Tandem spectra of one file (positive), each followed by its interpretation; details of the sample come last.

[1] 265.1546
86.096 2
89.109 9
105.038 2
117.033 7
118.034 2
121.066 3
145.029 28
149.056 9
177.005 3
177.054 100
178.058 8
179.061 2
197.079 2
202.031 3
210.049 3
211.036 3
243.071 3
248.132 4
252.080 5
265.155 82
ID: [M+H]+ of C14H20N2O3; best candidate, uncertain: Feruloylputrescine, COc1cc(C=CC(=O)NCCCCN)ccc1O. A better scan would help confirm this. Estimated probability 0.56. RT = 1.4 min.
Chance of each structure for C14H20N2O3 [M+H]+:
56% Feruloylputrescine, COc1cc(C=CC(=O)NCCCCN)ccc1O
5% COc1ccc(C=CC(=O)NCCCCN)cc1O
39% something else
Annotated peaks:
m/z 265.155 precursor
m/z 177.054 C10H9O3+ loss of C4H12N2
m/z 145.029 C9H5O2+ loss of C5H16N2O
m/z 117.033 C8H5O+ loss of C6H16N2O2
m/z 89.109 C4H13N2+ loss of C10H8O3

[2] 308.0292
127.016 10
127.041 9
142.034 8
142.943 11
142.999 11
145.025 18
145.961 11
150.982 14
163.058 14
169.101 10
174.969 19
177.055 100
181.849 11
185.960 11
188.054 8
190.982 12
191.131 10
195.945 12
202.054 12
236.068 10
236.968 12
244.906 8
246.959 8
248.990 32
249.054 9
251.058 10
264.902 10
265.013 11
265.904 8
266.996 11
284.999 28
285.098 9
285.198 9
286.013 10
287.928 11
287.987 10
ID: Not annotated. RT = 1.5 min

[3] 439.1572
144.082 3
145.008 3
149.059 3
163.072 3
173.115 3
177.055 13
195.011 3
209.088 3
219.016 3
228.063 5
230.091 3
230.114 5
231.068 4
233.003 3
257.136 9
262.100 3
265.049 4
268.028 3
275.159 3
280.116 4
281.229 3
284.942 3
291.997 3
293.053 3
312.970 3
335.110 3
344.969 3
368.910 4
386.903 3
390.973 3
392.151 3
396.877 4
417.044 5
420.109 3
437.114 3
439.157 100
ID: Tentative composition C19H28NaO10+. Another ion of the same compound would help confirm this. RT = 1.7 min

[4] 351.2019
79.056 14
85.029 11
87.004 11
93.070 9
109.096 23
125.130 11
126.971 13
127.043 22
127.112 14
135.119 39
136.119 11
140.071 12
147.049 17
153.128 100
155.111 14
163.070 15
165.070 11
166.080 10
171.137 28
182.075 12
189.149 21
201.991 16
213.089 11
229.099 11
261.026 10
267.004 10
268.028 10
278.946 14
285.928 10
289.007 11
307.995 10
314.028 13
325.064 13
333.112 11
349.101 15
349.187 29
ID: Tentative composition C16H31O8+. Some main peaks are unassigned, so the spectrum may be mixed. RT = 1.7 min

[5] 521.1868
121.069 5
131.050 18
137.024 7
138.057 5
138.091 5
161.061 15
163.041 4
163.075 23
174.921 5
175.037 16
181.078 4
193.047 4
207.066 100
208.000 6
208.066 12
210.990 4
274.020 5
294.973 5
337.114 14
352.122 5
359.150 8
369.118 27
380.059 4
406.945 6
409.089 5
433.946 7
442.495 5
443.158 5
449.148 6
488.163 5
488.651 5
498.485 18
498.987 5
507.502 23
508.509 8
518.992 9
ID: Tentative composition C22H33O14+. Estimated probability 0.83. RT = 1.9 min.
Annotated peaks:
m/z 449.148 C22H25O10+ loss of H8O4
m/z 443.158 C20H27O11+ loss of C2H6O3
m/z 369.118 C17H21O9+ loss of C5H12O5
m/z 359.150 C20H23O6+ loss of C2H10O8
m/z 337.114 C13H21O10+ loss of C9H12O4
m/z 207.066 C11H11O4+
m/z 163.075 C10H11O2+
m/z 161.061 C10H9O2+
m/z 137.024 C7H5O3+
m/z 131.050 C9H7O+

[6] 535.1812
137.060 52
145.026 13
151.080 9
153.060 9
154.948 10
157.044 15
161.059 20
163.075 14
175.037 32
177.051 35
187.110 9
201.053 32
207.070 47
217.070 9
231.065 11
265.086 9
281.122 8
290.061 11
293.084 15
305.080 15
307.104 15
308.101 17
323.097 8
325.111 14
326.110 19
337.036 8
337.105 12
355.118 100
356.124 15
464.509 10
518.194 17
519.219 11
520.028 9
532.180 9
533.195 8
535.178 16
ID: Tentative composition C26H31O12+. Estimated probability 0.84. RT = 2.1 min.
Chance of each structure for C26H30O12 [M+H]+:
19% Aegineoside, COc1cc(C2Oc3c(OC)cc(C=CC(=O)O)cc3C2CO)ccc1OC1OC(CO)C(O)C(O)C1O
81% something else
Annotated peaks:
m/z 535.178 precursor
m/z 355.118 C20H19O6+ loss of C6H12O6
m/z 337.105 C20H17O5+ loss of C6H14O7
m/z 325.111 C12H21O10+
m/z 323.097 C12H19O10+
m/z 307.104 C12H19O9+
m/z 281.122 C11H21O8+
m/z 265.086 C17H13O3+
m/z 231.065 C13H11O4+
m/z 217.070 C9H13O6+
m/z 201.053 C12H9O3+
m/z 187.110 C13H15O+
m/z 175.037 C10H7O3+
m/z 163.075 C10H11O2+
m/z 161.059 C10H9O2+
m/z 137.060 C8H9O2+

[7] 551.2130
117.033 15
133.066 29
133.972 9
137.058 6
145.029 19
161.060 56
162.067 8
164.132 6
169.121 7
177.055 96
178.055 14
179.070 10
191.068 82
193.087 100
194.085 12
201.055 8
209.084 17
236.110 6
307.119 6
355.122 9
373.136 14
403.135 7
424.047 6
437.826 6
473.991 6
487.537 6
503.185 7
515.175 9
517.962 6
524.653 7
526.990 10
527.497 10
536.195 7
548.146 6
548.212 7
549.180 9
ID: Tentative composition C27H35O12+. Estimated probability 0.79. RT = 2.2 min.
Annotated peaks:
m/z 403.135 C21H23O8+ loss of C6H12O4
m/z 373.136 C13H25O12+ loss of C14H10
m/z 355.122 C13H23O11+ loss of C14H12O
m/z 307.119 C16H19O6+
m/z 201.055 C12H9O3+
m/z 193.087 C11H13O3+
m/z 179.070 C10H11O3+
m/z 177.055 C10H9O3+
m/z 169.121 C10H17O2+
m/z 161.060 C10H9O2+
m/z 145.029 C9H5O2+
m/z 133.066 C9H9O+
m/z 117.033 C8H5O+

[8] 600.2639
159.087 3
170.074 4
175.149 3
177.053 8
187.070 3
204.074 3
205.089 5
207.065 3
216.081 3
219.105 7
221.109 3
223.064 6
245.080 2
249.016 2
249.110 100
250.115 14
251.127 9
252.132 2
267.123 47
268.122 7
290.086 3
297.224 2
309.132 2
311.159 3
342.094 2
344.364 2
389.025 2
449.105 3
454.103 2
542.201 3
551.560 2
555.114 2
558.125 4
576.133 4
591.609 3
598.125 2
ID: [M+NH4]+ of C28H38O13; a weak lead is Lyoniresinol 9'-glucoside, COc1cc(C2c3c(cc(OC)c(O)c3OC)CC(CO)C2COC2OC(CO)C(O)C(O)C2O)cc(OC)c1O or something close to it. Class: Lignan glycosides. Estimated probability 0.55. RT = 2.2 min.
Chance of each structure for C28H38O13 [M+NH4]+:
55% Lyoniresinol 9'-glucoside, COc1cc(C2c3c(cc(OC)c(O)c3OC)CC(CO)C2COC2OC(CO)C(O)C(O)C2O)cc(OC)c1O
17% Lyoniresinol 9-glucoside, COc1cc(C2c3c(cc(OC)c(O)c3OC)CC(COC3OC(CO)C(O)C(O)C3O)C2CO)cc(OC)c1O
28% something else
Annotated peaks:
m/z 267.123 C14H19O5+
m/z 251.127 C14H19O4+
m/z 249.110 C14H17O4+
m/z 177.053 C10H9O3+

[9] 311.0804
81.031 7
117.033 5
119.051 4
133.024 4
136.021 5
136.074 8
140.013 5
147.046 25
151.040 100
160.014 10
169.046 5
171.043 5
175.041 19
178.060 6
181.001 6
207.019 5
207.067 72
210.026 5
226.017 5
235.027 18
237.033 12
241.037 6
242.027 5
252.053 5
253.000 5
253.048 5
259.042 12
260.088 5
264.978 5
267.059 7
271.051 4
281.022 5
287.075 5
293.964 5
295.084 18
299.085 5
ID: Ranked ion formulas (unconfirmed): C12H15N4O4S+ (90% of fragment height). RT = 2.4 min

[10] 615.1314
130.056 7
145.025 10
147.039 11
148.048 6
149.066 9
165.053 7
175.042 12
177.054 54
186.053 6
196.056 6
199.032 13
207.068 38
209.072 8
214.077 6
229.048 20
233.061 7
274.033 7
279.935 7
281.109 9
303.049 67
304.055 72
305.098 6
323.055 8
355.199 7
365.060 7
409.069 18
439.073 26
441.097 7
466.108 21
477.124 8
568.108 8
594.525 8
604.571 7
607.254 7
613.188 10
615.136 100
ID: Tentative composition C27H28NaO15+. A better scan would help confirm this. Estimated probability 0.80. RT = 2.4 min.
Annotated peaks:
m/z 615.136 precursor
m/z 439.073 C15H19O15+ loss of C12H9Na
m/z 409.069 C25H13O6+
m/z 365.060 C18H14NaO7+
m/z 233.061 C16H9O2+
m/z 177.054 C10H9O3+
m/z 145.025 C7H6NaO2+

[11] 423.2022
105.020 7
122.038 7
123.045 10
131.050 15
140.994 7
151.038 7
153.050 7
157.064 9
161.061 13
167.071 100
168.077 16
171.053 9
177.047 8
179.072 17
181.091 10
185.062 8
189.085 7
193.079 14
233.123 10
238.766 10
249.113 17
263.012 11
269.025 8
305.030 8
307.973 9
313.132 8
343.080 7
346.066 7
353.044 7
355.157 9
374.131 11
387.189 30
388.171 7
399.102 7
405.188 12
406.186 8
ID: Tentative composition C22H31O8+. Estimated probability 0.58. RT = 2.4 min.
Chance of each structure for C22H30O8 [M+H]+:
32% 5,5'-Dimethoxysecoisolariciresinol, COc1cc(CC(CO)C(CO)Cc2cc(OC)c(O)c(OC)c2)cc(OC)c1O
68% something else
Annotated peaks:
m/z 405.188 C22H29O7+ loss of H2O
m/z 355.157 C21H23O5+ loss of CH8O3
m/z 249.113 C14H17O4+ loss of C8H14O4
m/z 167.071 C9H11O3+
m/z 161.061 C10H9O2+
m/z 157.064 C11H9O+
m/z 151.038 C8H7O3+
m/z 131.050 C9H7O+
m/z 123.045 C7H7O2+

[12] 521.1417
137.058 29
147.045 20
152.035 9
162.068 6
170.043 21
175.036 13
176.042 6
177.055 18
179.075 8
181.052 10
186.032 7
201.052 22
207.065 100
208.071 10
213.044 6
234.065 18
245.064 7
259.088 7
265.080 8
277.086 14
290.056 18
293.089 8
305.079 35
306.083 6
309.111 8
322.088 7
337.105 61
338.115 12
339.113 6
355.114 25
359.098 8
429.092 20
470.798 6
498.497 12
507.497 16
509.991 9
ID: Ranked ion formulas (unconfirmed): C26H26NaO10+ (85% of fragment height). RT = 2.9 min

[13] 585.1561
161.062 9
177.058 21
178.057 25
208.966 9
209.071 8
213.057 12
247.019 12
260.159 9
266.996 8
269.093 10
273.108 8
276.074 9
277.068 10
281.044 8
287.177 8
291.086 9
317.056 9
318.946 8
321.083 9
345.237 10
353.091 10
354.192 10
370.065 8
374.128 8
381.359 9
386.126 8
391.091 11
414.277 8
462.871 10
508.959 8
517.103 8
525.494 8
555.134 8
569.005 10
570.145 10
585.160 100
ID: The ion is C27H30NaO13+. Another ion of the same compound would help confirm this. RT = 3.4 min

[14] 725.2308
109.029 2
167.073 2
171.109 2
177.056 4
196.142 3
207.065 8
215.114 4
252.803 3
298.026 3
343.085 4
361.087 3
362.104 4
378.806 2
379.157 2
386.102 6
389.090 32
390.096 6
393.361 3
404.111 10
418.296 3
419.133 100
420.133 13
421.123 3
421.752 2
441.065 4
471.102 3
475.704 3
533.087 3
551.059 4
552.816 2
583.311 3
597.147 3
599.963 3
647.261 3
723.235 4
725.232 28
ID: [M+H]+ of C33H40O18; a weak lead is Natsudaidain 3-(4-O-3-hydroxy-3-methylglutaroylglucoside), COc1ccc(-c2oc3c(OC)c(OC)c(OC)c(OC)c3c(=O)c2OC2OC(CO)C(OC(=O)CC(C)(O)CC(=O)O)C(O)C2O)cc1OC or something close to it. Class: Flavonoids. Estimated probability 0.52. RT = 4.1 min.
Chance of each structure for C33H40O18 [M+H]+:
43% Natsudaidain 3-(4-O-3-hydroxy-3-methylglutaroylglucoside), COc1ccc(-c2oc3c(OC)c(OC)c(OC)c(OC)c3c(=O)c2OC2OC(CO)C(OC(=O)CC(C)(O)CC(=O)O)C(O)C2O)cc1OC
36% COc1ccc(-c2oc3c(OC)c(OC)c(OC)c(OC)c3c(=O)c2OC2OC(COC(=O)CC(C)(O)CC(=O)O)C(O)C(O)C2O)cc1OC
21% something else
Annotated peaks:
m/z 725.232 precursor
m/z 419.133 C21H23O9+
m/z 207.065 C11H11O4+

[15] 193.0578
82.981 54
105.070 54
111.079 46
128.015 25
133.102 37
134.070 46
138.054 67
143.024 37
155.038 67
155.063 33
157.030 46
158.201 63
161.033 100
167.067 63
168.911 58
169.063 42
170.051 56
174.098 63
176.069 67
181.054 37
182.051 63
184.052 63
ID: No annotation. RT = 4.1 min

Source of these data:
Organism: Citrus sinensis
Acquired on: maXis 4G
Preparation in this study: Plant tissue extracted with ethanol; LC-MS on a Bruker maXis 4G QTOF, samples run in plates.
Strain: Parson Brown
Health: Unclassified
Genotype: rootstock: Sour Orange
Hlb disease rating: 0.5
Material: Budwood
Dataset: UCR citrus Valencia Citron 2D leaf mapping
